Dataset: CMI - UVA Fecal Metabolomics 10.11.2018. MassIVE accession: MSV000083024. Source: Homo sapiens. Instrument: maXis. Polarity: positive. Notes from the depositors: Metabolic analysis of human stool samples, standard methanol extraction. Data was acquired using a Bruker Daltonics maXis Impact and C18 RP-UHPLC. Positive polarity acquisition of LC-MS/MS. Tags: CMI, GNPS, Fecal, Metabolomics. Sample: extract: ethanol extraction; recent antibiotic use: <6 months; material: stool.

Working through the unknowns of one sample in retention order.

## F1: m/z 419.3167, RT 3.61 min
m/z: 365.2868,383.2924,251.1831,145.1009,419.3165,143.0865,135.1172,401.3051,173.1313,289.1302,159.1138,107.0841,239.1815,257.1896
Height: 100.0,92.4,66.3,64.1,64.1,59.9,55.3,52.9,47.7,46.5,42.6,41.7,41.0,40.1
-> Best ion formula, uncertain: C26H43O4+.

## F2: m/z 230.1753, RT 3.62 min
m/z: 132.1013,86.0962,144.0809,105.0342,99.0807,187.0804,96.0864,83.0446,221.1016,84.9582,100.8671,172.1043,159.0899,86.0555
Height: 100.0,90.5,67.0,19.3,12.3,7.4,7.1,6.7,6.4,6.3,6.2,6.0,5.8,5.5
label: C6H14NO2+ loss of C6H10O,C5H12N+,-,C7H5O+,C6H11O+,-,-,-,-,-,-,-,-,-
-> Likely formula C12H23NO3 ([M+H]+, ion C12H24NO3+).
Chance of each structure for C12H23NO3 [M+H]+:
- 5% 2-(4-methylpentanoylamino)hexanoic acid, CCCCC(NC(=O)CCC(C)C)C(=O)O
- 4% 2-(hexanoylamino)-3-methylpentanoic acid, CCCCCC(=O)NC(C(=O)O)C(C)CC (in silico)
- 3% 4-methyl-2-(4-methylpentanoylamino)pentanoic acid, CC(C)CCC(=O)NC(CC(C)C)C(=O)O (in silico)
- 88% other

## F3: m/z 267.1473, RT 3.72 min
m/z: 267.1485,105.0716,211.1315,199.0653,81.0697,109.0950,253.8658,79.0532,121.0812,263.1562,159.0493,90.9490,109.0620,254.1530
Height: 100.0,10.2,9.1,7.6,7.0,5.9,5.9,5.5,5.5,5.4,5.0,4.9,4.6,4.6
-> Fragments with one fitting formula: 81.0697 C6H9+. Formula: undetermined. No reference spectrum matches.

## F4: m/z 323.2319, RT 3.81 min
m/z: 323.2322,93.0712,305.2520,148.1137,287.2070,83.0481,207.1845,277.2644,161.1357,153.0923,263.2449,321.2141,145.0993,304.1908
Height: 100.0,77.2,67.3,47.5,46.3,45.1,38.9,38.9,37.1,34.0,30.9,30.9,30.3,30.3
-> Best ion formula, uncertain: C18H31N2O3+. A better scan would help confirm this.

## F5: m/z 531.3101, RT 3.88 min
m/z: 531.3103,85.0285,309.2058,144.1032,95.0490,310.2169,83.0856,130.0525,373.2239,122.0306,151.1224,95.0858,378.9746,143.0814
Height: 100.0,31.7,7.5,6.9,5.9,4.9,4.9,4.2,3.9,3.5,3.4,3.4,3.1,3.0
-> Fragments with one fitting formula: 143.0814 C6H11N2O2+, 95.0858 C7H11+, 95.0490 C6H7O+, 85.0285 C4H5O2+, 83.0856 C6H11+. Formula: undetermined. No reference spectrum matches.

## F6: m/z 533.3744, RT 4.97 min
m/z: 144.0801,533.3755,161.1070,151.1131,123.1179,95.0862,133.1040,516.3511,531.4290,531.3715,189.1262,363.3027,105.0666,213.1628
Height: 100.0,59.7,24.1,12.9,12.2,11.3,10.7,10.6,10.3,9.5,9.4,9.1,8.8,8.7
label: C10H10N+,-,C10H13N2+,-,-,C7H11+,-,-,-,-,-,-,C3H9N2O2+,C16H21+
-> Best ion formula, uncertain: C34H49N2O3+.
Chance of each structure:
- 10% CC(CCC(=O)NCCc1c[nH]c2ccccc12)C1CCC2C3C(=O)CC4CC(O)CCC4(C)C3CCC12C as [M+H]+
- 7% Cholyl Tryptamine, CC(CCC(=O)NCCc1c[nH]c2ccccc12)C1CCC2C3C(O)CC4CC(O)CCC4(C)C3CC(O)C12C as [M+H-H2O]+
- 4% CC(CCC(=O)NCCc1c[nH]c2ccccc12)C1CCC2C3C(O)CC4CC(=O)CCC4(C)C3CCC12C as [M+H]+ (in silico)
- 3% CC(CCC(=O)NCCc1c[nH]c2ccccc12)C1CCC2C3CCC4CC(=O)CCC4(C)C3CC(O)C12C as [M+H]+ (in silico)
- 76% other

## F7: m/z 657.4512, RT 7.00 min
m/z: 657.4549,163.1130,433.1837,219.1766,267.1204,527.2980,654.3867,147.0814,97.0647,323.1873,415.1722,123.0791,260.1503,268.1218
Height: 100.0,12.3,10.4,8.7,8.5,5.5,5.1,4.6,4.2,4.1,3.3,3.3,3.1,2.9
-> Fragments with one fitting formula: 97.0647 C6H9O+. Formula: undetermined. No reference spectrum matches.

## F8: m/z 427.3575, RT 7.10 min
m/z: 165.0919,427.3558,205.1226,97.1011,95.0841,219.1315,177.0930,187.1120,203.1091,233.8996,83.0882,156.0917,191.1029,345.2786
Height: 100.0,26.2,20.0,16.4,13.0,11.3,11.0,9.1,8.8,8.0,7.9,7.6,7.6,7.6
label: C10H13O2+,C29H47O2+ precursor,C13H17O2+,C7H13+,-,-,-,C13H15O+,-,-,-,-,-,C23H37O2+ loss of C6H10
-> Likely formula C29H46O2 ([M+H]+, ion C29H47O2+).
Chance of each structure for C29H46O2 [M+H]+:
- 15% CC(C)=CCCC(C)=CCCC(C)CCCC1(C)CCc2c(C)c(O)c(C)c(C)c2O1
- 3% C=CC(C(C)CCC=C(C)CCCC(C)C)C1(C)CCc2c(C)c(O)c(C)c(C)c2O1
- 3% Cc1c(C)c2c(c(C)c1O)CCC(C)(CCCC(C)CC=CC(C)C=CCC(C)C)O2
- 79% other

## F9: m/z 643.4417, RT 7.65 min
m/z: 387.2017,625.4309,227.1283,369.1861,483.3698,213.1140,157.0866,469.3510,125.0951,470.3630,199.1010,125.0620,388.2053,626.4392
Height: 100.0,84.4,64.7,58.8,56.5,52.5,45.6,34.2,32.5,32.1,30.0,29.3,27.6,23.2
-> Losses from the precursor: H2O to 625.4309. Formula: undetermined. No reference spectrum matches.

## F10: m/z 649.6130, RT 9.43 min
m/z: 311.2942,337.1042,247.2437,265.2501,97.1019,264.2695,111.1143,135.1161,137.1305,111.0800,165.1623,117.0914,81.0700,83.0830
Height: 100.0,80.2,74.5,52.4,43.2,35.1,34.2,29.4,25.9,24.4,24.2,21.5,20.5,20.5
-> Best ion formula, uncertain: C42H81O4+.
